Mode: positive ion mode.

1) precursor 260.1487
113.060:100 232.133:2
Best ion formula, uncertain: C12H22NO5+. Estimated probability 0.81. Retention 3.9 min.
Fragment ions: 113.060 C6H9O2+

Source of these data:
Organism or sample type: Homo sapiens
Mass spectrometer: Q Exactive
Extract: methanol-water (1:1)
Method: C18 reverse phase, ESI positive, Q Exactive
Material: tooth powder
Clinical group: no disease reported
Dataset: phase2 1000 teeth
Tags: Teeth, Stains
